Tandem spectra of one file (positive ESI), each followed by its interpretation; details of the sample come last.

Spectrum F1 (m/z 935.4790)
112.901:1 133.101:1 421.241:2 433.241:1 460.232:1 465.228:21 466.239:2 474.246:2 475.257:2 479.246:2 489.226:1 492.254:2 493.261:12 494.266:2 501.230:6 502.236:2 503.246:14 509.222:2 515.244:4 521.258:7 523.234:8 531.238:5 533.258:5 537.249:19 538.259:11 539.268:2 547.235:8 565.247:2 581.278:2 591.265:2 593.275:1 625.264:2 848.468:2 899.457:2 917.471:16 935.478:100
Losses from the precursor: H2O to 917.471. Low-mass fragments fit 133.101 C10H13+. Energy setting: 27.5.

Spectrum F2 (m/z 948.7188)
69.071:6[C5H9+] 71.086:18[C5H11+] 73.066:5[C4H9O+] 83.086:2 85.102:12[C6H13+] 87.045:11[C4H7O2+] 89.060:51[C4H9O2+] 97.102:3[C7H13+] 107.019:2 117.092:3[C6H13O2+] 133.041:2 133.086:14[C6H13O3+] 177.112:10[C8H17O4+] 319.900:2 320.091:3 336.124:4 404.141:2[C13H26NO13+] 564.711:3 589.484:5 678.838:3 740.392:3 931.698:19 948.720:100[C48H102NO16+ (precursor)]
C48H102NO16+; most likely C48H98O16 as [M+NH4]+. No structure assigned. Energy setting: 27.5.
Ranked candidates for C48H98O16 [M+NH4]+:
CCCCCCCCCCCCCCCCCCOCCOCCOCCOCCOCCOCCOCCOCCOCCOCCOCCOCCOCCOCCOCCO (0.48)
none of these (0.52)

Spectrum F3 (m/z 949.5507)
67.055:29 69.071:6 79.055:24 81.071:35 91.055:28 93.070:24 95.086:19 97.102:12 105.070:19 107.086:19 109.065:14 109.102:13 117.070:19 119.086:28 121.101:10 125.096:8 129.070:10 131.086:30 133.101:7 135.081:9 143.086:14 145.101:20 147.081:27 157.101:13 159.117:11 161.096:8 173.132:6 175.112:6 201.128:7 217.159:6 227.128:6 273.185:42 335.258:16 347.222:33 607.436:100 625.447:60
Losses from the precursor: C12H20O10 to 625.447. Low-mass fragments fit 173.132 C13H17+, 159.117 C12H15+, 157.101 C12H13+, 145.101 C11H13+, 143.086 C11H11+, 135.081 C9H11O+, 133.101 C10H13+, 131.086 C10H11+, 129.070 C10H9+, 125.096 C8H13O+, 121.101 C9H13+, 119.086 C9H11+, 117.070 C9H9+, 109.102 C8H13+, 109.065 C7H9O+, 107.086 C8H11+, 105.070 C8H9+, 97.102 C7H13+, 95.086 C7H11+, 93.070 C7H9+, 91.055 C7H7+, 81.071 C6H9+. Commonly read as 91.055 (benzyl or tropylium), though other structures fit. Energy setting: 27.5.

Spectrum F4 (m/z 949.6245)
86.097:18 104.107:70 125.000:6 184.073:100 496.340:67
Low-mass fragments fit 104.107 C5H14NO+, 86.097 C5H12N+. Commonly read as 104.107 (choline), though other structures fit. Energy setting: 27.5.

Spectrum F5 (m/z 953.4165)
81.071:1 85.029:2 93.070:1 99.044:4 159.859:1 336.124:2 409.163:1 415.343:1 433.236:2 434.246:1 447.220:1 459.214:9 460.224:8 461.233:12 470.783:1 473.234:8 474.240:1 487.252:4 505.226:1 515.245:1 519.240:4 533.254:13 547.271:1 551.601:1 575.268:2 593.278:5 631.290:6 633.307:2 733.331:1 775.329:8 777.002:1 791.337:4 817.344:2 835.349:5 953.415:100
Low-mass fragments fit 99.044 C5H7O2+, 93.070 C7H9+. Energy setting: 27.5.

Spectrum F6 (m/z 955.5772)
67.055:7[C5H7+] 69.071:4 81.071:8[C6H9+] 93.070:3 95.086:7[C7H11+] 104.107:3 109.102:5[C8H13+] 121.101:3 184.073:3 306.279:8[C20H36NO+] 337.273:32[C21H37O3+] 460.282:18[C23H43NO6P+] 478.293:100[C23H45NO7P+]
Ion formula probably C46H89N2O14P2+. Class: Glycerophospholipids. Energy setting: 27.5.

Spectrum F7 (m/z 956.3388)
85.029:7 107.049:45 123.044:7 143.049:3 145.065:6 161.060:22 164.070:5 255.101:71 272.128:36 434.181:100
Low-mass fragments fit 123.044 C7H7O2+, 107.049 C7H7O+, 85.029 C4H5O2+. Energy setting: 27.5.

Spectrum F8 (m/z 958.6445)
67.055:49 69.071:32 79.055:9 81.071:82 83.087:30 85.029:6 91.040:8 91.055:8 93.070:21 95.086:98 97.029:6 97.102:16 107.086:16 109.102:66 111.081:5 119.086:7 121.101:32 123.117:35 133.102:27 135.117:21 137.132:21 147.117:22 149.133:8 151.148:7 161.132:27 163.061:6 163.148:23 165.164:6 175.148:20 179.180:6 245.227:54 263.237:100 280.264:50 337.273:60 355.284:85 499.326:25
Low-mass fragments fit 165.164 C12H21+, 163.148 C12H19+, 151.148 C11H19+, 149.133 C11H17+, 147.117 C11H15+, 137.132 C10H17+, 135.117 C10H15+, 133.102 C10H13+, 123.117 C9H15+, 121.101 C9H13+, 119.086 C9H11+, 111.081 C7H11O+, 109.102 C8H13+, 107.086 C8H11+, 97.102 C7H13+, 97.029 C5H5O2+, 95.086 C7H11+, 93.070 C7H9+, 91.055 C7H7+, 91.040 C3H7O3+, 85.029 C4H5O2+, 81.071 C6H9+. Energy setting: 27.5.

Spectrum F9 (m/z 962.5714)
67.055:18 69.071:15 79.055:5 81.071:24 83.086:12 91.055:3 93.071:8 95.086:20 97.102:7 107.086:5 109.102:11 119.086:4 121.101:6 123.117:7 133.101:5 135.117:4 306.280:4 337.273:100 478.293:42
Low-mass fragments fit 133.101 C10H13+, 123.117 C9H15+, 121.101 C9H13+, 109.102 C8H13+, 107.086 C8H11+, 97.102 C7H13+, 95.086 C7H11+, 93.071 C7H9+, 83.086 C6H11+, 81.071 C6H9+, 79.055 C6H7+. Energy setting: 27.5.

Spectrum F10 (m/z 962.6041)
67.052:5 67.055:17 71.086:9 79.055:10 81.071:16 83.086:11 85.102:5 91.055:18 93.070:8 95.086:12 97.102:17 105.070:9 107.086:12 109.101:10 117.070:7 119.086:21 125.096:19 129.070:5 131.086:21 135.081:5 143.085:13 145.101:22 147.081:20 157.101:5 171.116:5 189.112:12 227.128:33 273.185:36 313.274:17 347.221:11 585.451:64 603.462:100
Low-mass fragments fit 145.101 C11H13+, 143.085 C11H11+, 135.081 C9H11O+, 131.086 C10H11+, 125.096 C8H13O+, 119.086 C9H11+, 117.070 C9H9+, 109.101 C8H13+, 107.086 C8H11+, 105.070 C8H9+, 97.102 C7H13+, 95.086 C7H11+, 93.070 C7H9+, 91.055 C7H7+, 85.102 C6H13+, 83.086 C6H11+. Commonly read as 91.055 (benzyl or tropylium), though other structures fit. Energy setting: 27.5.

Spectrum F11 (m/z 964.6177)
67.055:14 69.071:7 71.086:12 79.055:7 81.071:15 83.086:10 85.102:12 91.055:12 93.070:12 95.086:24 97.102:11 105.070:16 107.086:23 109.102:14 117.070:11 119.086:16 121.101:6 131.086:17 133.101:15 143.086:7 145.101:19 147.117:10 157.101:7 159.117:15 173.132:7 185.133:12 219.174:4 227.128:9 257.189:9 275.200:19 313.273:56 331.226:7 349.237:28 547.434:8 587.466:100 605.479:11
Low-mass fragments fit 173.132 C13H17+, 159.117 C12H15+, 157.101 C12H13+, 147.117 C11H15+, 145.101 C11H13+, 143.086 C11H11+, 133.101 C10H13+, 131.086 C10H11+, 121.101 C9H13+, 119.086 C9H11+, 117.070 C9H9+, 109.102 C8H13+, 107.086 C8H11+, 105.070 C8H9+, 97.102 C7H13+, 95.086 C7H11+, 93.070 C7H9+, 91.055 C7H7+, 85.102 C6H13+, 83.086 C6H11+, 81.071 C6H9+, 79.055 C6H7+, 71.086 C5H11+. Energy setting: 27.5.

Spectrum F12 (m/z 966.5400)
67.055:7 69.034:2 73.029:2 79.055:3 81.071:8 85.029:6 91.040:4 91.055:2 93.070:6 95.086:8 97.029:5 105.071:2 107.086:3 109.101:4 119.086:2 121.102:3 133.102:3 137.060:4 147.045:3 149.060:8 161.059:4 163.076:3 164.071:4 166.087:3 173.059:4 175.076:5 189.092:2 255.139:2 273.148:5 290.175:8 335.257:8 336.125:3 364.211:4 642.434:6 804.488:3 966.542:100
Losses from the precursor: C6H10O5 to 804.488, C12H20O10 to 642.434. Low-mass fragments fit 166.087 C9H12NO2+, 133.102 C10H13+, 121.102 C9H13+, 119.086 C9H11+, 109.101 C8H13+, 105.071 C8H9+, 97.029 C5H5O2+, 95.086 C7H11+, 93.070 C7H9+, 91.040 C3H7O3+, 85.029 C4H5O2+, 69.034 C4H5O+. Energy setting: 27.5.

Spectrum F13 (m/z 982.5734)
69.071:5 79.055:15[C6H7+] 81.071:20[C6H9+] 83.086:8[C6H11+] 91.055:9[C7H7+] 93.070:14[C7H9+] 95.086:15[C7H11+] 97.102:11[C7H13+] 105.070:7[C8H9+] 107.049:7[C7H7O+] 107.086:14[C8H11+] 109.102:15[C8H13+] 117.070:5[C9H9+] 119.086:11[C9H11+] 121.066:4[C8H9O+] 121.101:9[C9H13+] 125.096:11[C8H13O+] 131.085:7[C10H11+] 133.102:4[C10H13+] 135.080:14[C9H11O+] 135.117:4[C10H15+] 145.102:5[C11H13+] 147.081:4[C10H11O+] 153.091:6[C9H13O2+] 159.080:24[C11H11O+] 163.076:5[C10H11O2+] 215.144:4 233.154:9[C15H21O2+] 271.170:14[C18H23O2+] 289.180:39[C18H25O3+] 313.273:9[C19H37O3+] 335.258:19[C21H35O3+] 363.216:33[C21H31O5+] 587.465:5 623.431:100[C39H59O6+] 641.442:16[C39H61O7+]
Ion formula probably C51H84NO17+. Energy setting: 27.5.

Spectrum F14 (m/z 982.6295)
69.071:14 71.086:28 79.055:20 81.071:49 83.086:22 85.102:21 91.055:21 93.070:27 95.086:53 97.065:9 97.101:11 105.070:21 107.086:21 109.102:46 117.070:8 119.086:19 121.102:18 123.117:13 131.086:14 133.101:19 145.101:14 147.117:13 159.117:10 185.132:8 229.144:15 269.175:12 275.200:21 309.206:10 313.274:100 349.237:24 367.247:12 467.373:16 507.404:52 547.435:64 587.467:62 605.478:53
Low-mass fragments fit 159.117 C12H15+, 147.117 C11H15+, 145.101 C11H13+, 133.101 C10H13+, 131.086 C10H11+, 123.117 C9H15+, 121.102 C9H13+, 119.086 C9H11+, 117.070 C9H9+, 109.102 C8H13+, 107.086 C8H11+, 105.070 C8H9+, 97.101 C7H13+, 97.065 C6H9O+, 95.086 C7H11+, 93.070 C7H9+, 91.055 C7H7+, 85.102 C6H13+, 81.071 C6H9+, 79.055 C6H7+. Commonly read as 91.055 (benzyl or tropylium), though other structures fit. Energy setting: 27.5.

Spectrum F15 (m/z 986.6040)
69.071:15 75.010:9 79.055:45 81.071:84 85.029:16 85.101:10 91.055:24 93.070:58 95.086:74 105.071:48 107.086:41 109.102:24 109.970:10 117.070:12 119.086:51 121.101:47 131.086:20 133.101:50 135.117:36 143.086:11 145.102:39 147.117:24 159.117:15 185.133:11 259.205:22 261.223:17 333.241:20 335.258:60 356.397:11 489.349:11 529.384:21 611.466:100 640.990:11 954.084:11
Low-mass fragments fit 159.117 C12H15+, 147.117 C11H15+, 145.102 C11H13+, 135.117 C10H15+, 133.101 C10H13+, 131.086 C10H11+, 121.101 C9H13+, 119.086 C9H11+, 117.070 C9H9+, 109.102 C8H13+, 107.086 C8H11+, 105.071 C8H9+, 95.086 C7H11+, 93.070 C7H9+, 91.055 C7H7+, 85.101 C6H13+, 85.029 C4H5O2+, 69.071 C5H9+. Commonly read as 91.055 (benzyl or tropylium), though other structures fit. Energy setting: 27.5.

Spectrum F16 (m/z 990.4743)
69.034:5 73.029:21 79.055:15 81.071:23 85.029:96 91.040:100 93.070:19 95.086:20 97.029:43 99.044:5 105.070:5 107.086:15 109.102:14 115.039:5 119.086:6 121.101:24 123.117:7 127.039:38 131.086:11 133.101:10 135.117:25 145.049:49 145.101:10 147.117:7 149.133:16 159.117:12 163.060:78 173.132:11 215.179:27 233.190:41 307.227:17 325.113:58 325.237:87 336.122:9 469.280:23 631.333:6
Low-mass fragments fit 173.132 C13H17+, 159.117 C12H15+, 149.133 C11H17+, 147.117 C11H15+, 145.101 C11H13+, 135.117 C10H15+, 133.101 C10H13+, 131.086 C10H11+, 127.039 C6H7O3+, 123.117 C9H15+, 121.101 C9H13+, 119.086 C9H11+, 109.102 C8H13+, 107.086 C8H11+, 99.044 C5H7O2+, 97.029 C5H5O2+, 95.086 C7H11+, 93.070 C7H9+, 91.040 C3H7O3+, 85.029 C4H5O2+, 81.071 C6H9+, 79.055 C6H7+. Energy setting: 27.5.

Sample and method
Species named by the depositors: Coptis chinensis
Instrument: Q Exactive
Project: Reference metabolome of Coptis chinensis, several tissues, redundant spectra removed
